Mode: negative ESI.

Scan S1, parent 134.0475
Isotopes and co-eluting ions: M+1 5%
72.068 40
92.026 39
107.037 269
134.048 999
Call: Tentatively Adenine, Nc1nc[nH]c2ncnc1-2 (C5H5N5, [M-H]-). Estimated probability 0.60. Observed at 2081 s. Energy setting: 37.
Annotated peaks: 92.026: C4H2N3- | 107.037: C4H3N4- | 134.048: C5H4N5- (precursor)
Candidates for C5H5N5 [M-H]-, with the chance of each: Adenine, Nc1nc[nH]c2ncnc1-2 (0.60) | 1H-Pyrazolo[3,4-d]pyrimidin-4-amine, Nc1ncnc2[nH]ncc12 (0.14) | none of these (0.26)

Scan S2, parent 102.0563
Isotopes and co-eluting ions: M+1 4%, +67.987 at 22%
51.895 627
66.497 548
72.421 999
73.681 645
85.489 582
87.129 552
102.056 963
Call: Tentative composition C4H8NO2-. May be an in-source fragment. Much of the strong signal is not assigned to this ion. Observed at 2083 s. Energy setting: 37.

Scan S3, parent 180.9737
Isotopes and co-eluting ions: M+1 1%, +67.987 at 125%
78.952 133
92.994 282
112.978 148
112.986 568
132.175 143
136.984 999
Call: Reads as inorganic or metal-containing ion. Estimated probability 0.80. Observed at 2083 s. Energy setting: 37.

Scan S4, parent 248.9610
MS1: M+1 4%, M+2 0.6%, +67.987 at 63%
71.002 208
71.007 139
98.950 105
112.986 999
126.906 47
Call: Reads as inorganic or metal-containing ion. Estimated probability 0.65. Observed at 2084 s. Energy setting: 37.

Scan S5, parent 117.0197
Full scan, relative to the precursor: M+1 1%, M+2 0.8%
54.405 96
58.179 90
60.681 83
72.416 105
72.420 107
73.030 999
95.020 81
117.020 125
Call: The ion is C4H5O4-. This scan alone may not settle the call. Estimated probability 0.98. Observed at 2084 s. Energy setting: 37.
Annotated peaks: 73.030: C3H5O2- | 117.020: C4H5O4- (precursor)

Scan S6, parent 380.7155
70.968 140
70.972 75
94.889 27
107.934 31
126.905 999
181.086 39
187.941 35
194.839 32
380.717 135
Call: Reads as inorganic or metal-containing ion. Estimated probability 0.80. Observed at 2087 s. Energy setting: 37.

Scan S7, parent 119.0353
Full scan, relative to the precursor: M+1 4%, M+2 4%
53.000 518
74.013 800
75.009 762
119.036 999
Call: The ion is C4H7O4-. Observed at 2088 s. Energy setting: 37.

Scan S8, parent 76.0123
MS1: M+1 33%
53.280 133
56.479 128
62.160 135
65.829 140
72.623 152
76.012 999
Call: The ion is C2H3O3-. The selected precursor is its M+1 isotope peak. Observed at 2088 s. Energy setting: 37.

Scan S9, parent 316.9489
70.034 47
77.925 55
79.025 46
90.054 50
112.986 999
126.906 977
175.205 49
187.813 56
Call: Reads as inorganic or metal-containing ion. Estimated probability 0.65. The spectrum may be mixed. Observed at 2089 s. Energy setting: 37.

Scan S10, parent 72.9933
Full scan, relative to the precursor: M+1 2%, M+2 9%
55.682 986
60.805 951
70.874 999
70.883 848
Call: The ion is C2HO3-. May be an in-source fragment. Much of the strong signal is not assigned to this ion. Observed at 2090 s. Energy setting: 37.

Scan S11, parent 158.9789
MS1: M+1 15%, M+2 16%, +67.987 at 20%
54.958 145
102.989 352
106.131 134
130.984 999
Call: Reads as magnesium adduct ion (MgC3H3O6-). This scan alone may not settle the call. Estimated probability 0.84. Observed at 2091 s. Energy setting: 37.

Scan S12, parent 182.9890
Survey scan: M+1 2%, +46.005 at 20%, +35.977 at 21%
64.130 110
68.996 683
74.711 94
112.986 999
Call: The ion is C3HF6O2-. Estimated probability 0.99. Observed at 2093 s. Energy setting: 37.
Annotated peaks: 68.996: CF3- | 112.986: C2F3O2-

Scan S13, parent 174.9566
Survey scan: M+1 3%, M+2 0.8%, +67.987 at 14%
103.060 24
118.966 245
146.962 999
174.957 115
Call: Reads as inorganic or metal-containing ion. Estimated probability 0.80. Observed at 2095 s. Energy setting: 37.

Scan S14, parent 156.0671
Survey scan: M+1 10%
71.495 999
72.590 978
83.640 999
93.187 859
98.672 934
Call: The ion is C7H10NO3-. Another ion of the same compound would help confirm this. Much of the strong signal is not assigned to this ion. Observed at 2097 s. Energy setting: 37.

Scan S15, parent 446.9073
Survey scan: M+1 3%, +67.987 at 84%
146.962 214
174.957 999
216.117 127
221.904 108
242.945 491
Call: Reads as inorganic or metal-containing ion. Estimated probability 0.65. Observed at 2100 s. Energy setting: 37.

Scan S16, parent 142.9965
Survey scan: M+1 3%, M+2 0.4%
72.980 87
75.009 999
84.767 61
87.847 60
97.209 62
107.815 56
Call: Tentatively Glycolic acid, O=C(O)CO (C2H4O3, [M-H+HCOONa]-). Another ion of the same compound would help confirm this. Estimated probability 0.58. Observed at 2102 s. Energy setting: 37.
Annotated peaks: 75.009: C2H3O3-

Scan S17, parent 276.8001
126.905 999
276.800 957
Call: Reads as inorganic or metal-containing ion. Estimated probability 0.65. Observed at 2103 s. Energy setting: 37.

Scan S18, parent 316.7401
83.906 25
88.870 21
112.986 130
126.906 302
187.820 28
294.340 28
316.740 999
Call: Reads as inorganic or metal-containing ion. Estimated probability 0.65. Observed at 2107 s. Energy setting: 37.

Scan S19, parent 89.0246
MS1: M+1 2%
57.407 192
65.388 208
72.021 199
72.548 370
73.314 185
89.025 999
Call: The ion is C3H5O3-. This scan alone may not settle the call. Observed at 2110 s. Energy setting: 37.

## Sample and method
Sample origin: Mus musculus
Acquired on: Thermo Q Exactive Plus Orbitrap
Study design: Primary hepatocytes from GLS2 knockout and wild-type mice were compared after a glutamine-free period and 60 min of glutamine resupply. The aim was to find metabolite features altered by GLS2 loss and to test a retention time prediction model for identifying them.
Genotype: wild type
Material: primary hepatocytes
Treatment: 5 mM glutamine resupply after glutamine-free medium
Time: 60 min after glutamine
Run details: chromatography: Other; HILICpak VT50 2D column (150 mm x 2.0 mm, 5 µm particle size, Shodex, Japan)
Project: GLS2KO vs WT mouse hepatocytes
